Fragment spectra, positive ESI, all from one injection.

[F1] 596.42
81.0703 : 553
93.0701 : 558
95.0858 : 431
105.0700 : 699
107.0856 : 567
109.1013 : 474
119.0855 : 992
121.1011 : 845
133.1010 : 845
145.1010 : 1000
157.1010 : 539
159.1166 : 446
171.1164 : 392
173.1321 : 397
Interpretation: Small ions: 173.1321 C13H17+, 171.1164 C13H15+, 159.1166 C12H15+, 157.1010 C12H13+, 145.1010 C11H13+, 119.0855 C9H11+, 109.1013 C8H13+, 107.0856 C8H11+, 105.0700 C8H9+, 95.0858 C7H11+, 93.0701 C7H9+, 81.0703 C6H9+. No confident formula. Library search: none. Observed at 513 s.

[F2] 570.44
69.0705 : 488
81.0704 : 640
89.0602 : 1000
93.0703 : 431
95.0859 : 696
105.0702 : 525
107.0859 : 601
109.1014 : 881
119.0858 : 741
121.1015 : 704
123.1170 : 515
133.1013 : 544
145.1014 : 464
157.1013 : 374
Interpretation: Small ions: 157.1013 C12H13+, 145.1014 C11H13+, 123.1170 C9H15+, 119.0858 C9H11+, 109.1014 C8H13+, 107.0859 C8H11+, 105.0702 C8H9+, 95.0859 C7H11+, 93.0703 C7H9+, 89.0602 C4H9O2+, 81.0704 C6H9+. Possible markers: 89.0602 (polyethylene glycol unit). No confident formula. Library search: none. Observed at 515 s.

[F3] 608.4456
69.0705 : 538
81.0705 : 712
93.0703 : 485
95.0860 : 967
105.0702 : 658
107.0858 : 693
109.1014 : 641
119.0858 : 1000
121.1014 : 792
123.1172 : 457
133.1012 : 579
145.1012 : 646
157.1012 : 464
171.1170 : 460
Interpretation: Small ions: 171.1170 C13H15+, 157.1012 C12H13+, 145.1012 C11H13+, 123.1172 C9H15+, 119.0858 C9H11+, 109.1014 C8H13+, 107.0858 C8H11+, 105.0702 C8H9+, 95.0860 C7H11+, 93.0703 C7H9+, 81.0705 C6H9+. No confident formula. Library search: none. Observed at 515 s.

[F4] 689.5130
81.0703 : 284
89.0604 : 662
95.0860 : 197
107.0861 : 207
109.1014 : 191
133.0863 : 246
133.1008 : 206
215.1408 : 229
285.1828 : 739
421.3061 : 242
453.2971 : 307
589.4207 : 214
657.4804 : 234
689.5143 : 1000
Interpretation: Small ions: 109.1014 C8H13+, 107.0861 C8H11+, 95.0860 C7H11+, 81.0703 C6H9+. No confident formula. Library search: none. Observed at 516 s.

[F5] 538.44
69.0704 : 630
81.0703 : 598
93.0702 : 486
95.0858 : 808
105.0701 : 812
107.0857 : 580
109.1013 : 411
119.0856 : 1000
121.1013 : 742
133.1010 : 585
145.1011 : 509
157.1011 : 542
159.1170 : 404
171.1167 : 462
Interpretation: Small ions: 171.1167 C13H15+, 159.1170 C12H15+, 157.1011 C12H13+, 145.1011 C11H13+, 119.0856 C9H11+, 109.1013 C8H13+, 107.0857 C8H11+, 105.0701 C8H9+, 95.0858 C7H11+, 93.0702 C7H9+, 81.0703 C6H9+, 69.0704 C5H9+. No confident formula. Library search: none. Observed at 517 s.

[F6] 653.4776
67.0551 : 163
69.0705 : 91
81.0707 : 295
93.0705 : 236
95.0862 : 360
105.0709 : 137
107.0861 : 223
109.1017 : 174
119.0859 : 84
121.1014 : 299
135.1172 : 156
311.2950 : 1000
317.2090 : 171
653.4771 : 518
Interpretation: Small ions: 119.0859 C9H11+, 109.1017 C8H13+, 107.0861 C8H11+, 93.0705 C7H9+. No confident formula. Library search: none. Observed at 518 s.

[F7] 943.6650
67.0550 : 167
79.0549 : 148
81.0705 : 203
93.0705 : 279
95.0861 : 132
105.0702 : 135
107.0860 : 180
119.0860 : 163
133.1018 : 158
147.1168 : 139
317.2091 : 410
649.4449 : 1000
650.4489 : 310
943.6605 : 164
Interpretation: Small ions: 147.1168 C11H15+, 119.0860 C9H11+, 107.0860 C8H11+, 105.0702 C8H9+, 95.0861 C7H11+, 93.0705 C7H9+, 81.0705 C6H9+. No confident formula. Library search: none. Observed at 518 s.

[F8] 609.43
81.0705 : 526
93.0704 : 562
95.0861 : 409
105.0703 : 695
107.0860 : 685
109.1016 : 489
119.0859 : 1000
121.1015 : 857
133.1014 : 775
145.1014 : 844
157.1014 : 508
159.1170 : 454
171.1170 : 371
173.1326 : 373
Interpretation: Small ions: 173.1326 C13H17+, 171.1170 C13H15+, 159.1170 C12H15+, 157.1014 C12H13+, 145.1014 C11H13+, 119.0859 C9H11+, 109.1016 C8H13+, 107.0860 C8H11+, 105.0703 C8H9+, 95.0861 C7H11+, 93.0704 C7H9+. No confident formula. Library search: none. Observed at 520 s.

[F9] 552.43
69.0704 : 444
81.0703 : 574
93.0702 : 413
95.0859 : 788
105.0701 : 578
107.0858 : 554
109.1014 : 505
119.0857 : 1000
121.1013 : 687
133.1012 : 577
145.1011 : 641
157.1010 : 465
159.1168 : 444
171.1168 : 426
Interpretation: Small ions: 171.1168 C13H15+, 159.1168 C12H15+, 157.1010 C12H13+, 145.1011 C11H13+, 119.0857 C9H11+, 109.1014 C8H13+, 107.0858 C8H11+, 105.0701 C8H9+, 95.0859 C7H11+, 93.0702 C7H9+, 81.0703 C6H9+, 69.0704 C5H9+. No confident formula. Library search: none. Observed at 521 s.

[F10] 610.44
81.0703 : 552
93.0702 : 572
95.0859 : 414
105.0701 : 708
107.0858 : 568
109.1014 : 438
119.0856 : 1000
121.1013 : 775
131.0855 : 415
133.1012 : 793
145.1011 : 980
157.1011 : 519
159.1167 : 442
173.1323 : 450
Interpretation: Small ions: 173.1323 C13H17+, 159.1167 C12H15+, 157.1011 C12H13+, 145.1011 C11H13+, 131.0855 C10H11+, 119.0856 C9H11+, 109.1014 C8H13+, 107.0858 C8H11+, 105.0701 C8H9+, 95.0859 C7H11+, 93.0702 C7H9+, 81.0703 C6H9+. No confident formula. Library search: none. Observed at 521 s.

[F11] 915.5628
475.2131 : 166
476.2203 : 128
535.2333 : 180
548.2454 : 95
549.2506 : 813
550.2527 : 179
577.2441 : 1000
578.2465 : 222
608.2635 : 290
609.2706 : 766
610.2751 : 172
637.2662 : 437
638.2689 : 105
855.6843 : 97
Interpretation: No confident formula. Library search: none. Observed at 522 s.

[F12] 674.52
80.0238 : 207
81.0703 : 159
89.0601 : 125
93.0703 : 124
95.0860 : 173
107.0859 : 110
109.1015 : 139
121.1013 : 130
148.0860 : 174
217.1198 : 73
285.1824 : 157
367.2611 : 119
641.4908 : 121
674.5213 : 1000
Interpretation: Small ions: 109.1015 C8H13+, 107.0859 C8H11+, 95.0860 C7H11+, 93.0703 C7H9+, 89.0601 C4H9O2+, 81.0703 C6H9+. Possible markers: 89.0601 (polyethylene glycol unit). No confident formula. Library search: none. Observed at 522 s.

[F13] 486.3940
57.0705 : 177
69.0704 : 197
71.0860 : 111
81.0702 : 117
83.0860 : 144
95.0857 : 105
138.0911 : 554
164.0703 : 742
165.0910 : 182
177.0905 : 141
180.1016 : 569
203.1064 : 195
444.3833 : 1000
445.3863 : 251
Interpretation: Small ions: 138.0911 C8H12NO+, 95.0857 C7H11+, 83.0860 C6H11+, 81.0702 C6H9+, 71.0860 C5H11+, 69.0704 C5H9+. No confident formula. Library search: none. Observed at 522 s.

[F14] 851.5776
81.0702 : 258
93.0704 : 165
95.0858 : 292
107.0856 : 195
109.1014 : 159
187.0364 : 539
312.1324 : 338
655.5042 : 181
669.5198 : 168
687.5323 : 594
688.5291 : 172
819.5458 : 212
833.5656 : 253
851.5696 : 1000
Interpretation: Small ions: 109.1014 C8H13+, 107.0856 C8H11+, 95.0858 C7H11+, 93.0704 C7H9+, 81.0702 C6H9+. No confident formula. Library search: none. Observed at 522 s.

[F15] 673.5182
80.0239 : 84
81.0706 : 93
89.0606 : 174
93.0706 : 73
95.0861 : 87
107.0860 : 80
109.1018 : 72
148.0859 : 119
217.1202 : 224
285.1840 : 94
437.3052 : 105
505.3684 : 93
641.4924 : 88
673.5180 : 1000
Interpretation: Small ions: 109.1018 C8H13+, 107.0860 C8H11+, 95.0861 C7H11+, 80.0239 C3H2N3+. No confident formula. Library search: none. Observed at 523 s.

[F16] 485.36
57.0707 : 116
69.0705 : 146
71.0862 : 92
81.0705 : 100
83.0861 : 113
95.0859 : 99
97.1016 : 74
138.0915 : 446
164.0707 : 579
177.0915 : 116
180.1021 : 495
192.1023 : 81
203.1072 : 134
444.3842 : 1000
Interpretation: Small ions: 138.0915 C8H12NO+, 97.1016 C7H13+, 95.0859 C7H11+, 83.0861 C6H11+. No confident formula. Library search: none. Observed at 523 s.

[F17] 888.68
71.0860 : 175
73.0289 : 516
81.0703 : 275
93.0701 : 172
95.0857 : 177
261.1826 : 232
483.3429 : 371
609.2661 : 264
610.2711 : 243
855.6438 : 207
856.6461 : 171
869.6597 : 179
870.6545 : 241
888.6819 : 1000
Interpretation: Small ions: 95.0857 C7H11+, 93.0701 C7H9+, 81.0703 C6H9+, 73.0289 C3H5O2+, 71.0860 C5H11+. No confident formula. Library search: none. Observed at 524 s.

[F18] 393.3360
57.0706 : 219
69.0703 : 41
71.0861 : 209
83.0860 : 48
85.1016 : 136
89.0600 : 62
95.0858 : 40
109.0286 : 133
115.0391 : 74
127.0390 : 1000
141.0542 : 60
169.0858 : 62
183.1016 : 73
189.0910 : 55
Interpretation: Small ions: 127.0390 C6H7O3+, 115.0391 C5H7O3+, 109.0286 C6H5O2+, 89.0600 C4H9O2+, 85.1016 C6H13+, 71.0861 C5H11+. No confident formula. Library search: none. Observed at 524 s.

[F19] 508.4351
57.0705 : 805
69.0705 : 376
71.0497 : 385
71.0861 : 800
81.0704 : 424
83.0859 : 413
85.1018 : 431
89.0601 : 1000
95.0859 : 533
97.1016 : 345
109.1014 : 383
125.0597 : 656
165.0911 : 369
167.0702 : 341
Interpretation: Small ions: 125.0597 C7H9O2+, 109.1014 C8H13+, 97.1016 C7H13+, 95.0859 C7H11+, 89.0601 C4H9O2+, 85.1018 C6H13+, 83.0859 C6H11+, 81.0704 C6H9+, 71.0861 C5H11+, 71.0497 C4H7O+, 69.0705 C5H9+. Possible markers: 89.0601 (polyethylene glycol unit). No confident formula. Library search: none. Observed at 524 s.

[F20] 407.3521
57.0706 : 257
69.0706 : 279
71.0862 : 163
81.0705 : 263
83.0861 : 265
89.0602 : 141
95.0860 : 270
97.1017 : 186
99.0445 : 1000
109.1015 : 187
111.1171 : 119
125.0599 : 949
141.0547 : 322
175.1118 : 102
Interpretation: Small ions: 141.0547 C7H9O3+, 125.0599 C7H9O2+, 111.1171 C8H15+, 109.1015 C8H13+, 99.0445 C5H7O2+, 97.1017 C7H13+, 95.0860 C7H11+, 89.0602 C4H9O2+, 83.0861 C6H11+, 81.0705 C6H9+. No confident formula. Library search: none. Observed at 524 s.

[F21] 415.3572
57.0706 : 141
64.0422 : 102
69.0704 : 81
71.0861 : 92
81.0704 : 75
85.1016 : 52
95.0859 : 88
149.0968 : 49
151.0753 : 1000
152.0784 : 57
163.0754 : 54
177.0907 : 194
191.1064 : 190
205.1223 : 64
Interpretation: Small ions: 95.0859 C7H11+, 85.1016 C6H13+, 81.0704 C6H9+, 71.0861 C5H11+, 69.0704 C5H9+. No confident formula. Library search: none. Observed at 526 s.

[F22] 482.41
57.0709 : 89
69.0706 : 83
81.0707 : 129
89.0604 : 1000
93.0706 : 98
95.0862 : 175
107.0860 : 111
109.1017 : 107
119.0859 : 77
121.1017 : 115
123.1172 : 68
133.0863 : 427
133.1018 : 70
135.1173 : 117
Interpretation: Small ions: 123.1172 C9H15+, 119.0859 C9H11+, 109.1017 C8H13+, 107.0860 C8H11+. No confident formula. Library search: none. Observed at 527 s.

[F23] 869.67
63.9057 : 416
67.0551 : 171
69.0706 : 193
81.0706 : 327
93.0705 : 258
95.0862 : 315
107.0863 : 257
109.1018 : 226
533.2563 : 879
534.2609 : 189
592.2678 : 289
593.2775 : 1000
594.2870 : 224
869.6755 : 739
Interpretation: Small ions: 109.1018 C8H13+, 95.0862 C7H11+, 93.0705 C7H9+. No confident formula. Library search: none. Observed at 527 s.

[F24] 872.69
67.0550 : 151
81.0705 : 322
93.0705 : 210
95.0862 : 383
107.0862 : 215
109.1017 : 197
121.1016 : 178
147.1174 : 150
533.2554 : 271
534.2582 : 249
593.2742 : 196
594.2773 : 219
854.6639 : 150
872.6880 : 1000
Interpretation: Small ions: 147.1174 C11H15+, 109.1017 C8H13+. No confident formula. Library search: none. Observed at 527 s.

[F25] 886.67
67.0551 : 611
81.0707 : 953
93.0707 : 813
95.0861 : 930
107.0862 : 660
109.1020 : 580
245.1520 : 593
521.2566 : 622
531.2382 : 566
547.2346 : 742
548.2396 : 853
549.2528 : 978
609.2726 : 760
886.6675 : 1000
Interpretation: Small ions: 107.0862 C8H11+, 95.0861 C7H11+. No confident formula. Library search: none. Observed at 527 s.

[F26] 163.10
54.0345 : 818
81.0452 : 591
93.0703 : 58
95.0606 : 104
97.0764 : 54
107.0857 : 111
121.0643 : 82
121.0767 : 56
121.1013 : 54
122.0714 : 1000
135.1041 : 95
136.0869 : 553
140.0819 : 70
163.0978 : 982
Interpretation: Small ions: 121.0767 C7H9N2+, 107.0857 C8H11+, 95.0606 C5H7N2+, 93.0703 C7H9+, 81.0452 C4H5N2+. No confident formula. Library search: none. Observed at 528 s.

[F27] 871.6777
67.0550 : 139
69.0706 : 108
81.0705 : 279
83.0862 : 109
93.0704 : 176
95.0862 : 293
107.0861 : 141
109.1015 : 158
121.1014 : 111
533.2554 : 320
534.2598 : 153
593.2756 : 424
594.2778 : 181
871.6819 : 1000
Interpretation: Small ions: 109.1015 C8H13+, 107.0861 C8H11+, 95.0862 C7H11+, 93.0704 C7H9+, 81.0705 C6H9+. No confident formula. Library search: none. Observed at 528 s.

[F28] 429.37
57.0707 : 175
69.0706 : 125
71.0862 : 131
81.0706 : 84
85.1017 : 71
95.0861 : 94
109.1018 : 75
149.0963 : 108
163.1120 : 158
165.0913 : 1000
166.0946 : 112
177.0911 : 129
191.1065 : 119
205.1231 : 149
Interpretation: Small ions: 165.0913 C10H13O2+, 163.1120 C11H15O+, 149.0963 C10H13O+, 109.1018 C8H13+, 95.0861 C7H11+, 85.1017 C6H13+. No confident formula. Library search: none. Observed at 528 s.

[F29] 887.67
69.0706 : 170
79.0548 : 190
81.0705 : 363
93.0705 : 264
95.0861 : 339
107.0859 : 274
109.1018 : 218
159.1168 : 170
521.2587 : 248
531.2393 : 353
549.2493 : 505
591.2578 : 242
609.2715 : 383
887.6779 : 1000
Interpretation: Small ions: 159.1168 C12H15+, 109.1018 C8H13+, 107.0859 C8H11+, 95.0861 C7H11+, 93.0705 C7H9+, 81.0705 C6H9+, 79.0548 C6H7+. No confident formula. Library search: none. Observed at 529 s.

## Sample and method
Organism: Euphorbiaceae
MS platform: Q-Exactive Plus
Study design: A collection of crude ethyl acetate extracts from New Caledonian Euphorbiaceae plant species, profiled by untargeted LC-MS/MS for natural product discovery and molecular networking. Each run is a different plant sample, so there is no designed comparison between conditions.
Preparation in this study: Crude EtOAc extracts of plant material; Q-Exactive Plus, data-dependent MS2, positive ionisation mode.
Material: plant crude extract
Setting: New Caledonia
Method: Q-Exactive Plus, ddMS2, positive mode
Extract: ethyl acetate
Title: New Caledonian Euphorbiaceae part1
Keywords: euphorbiaceae, new-caledonia
MassIVE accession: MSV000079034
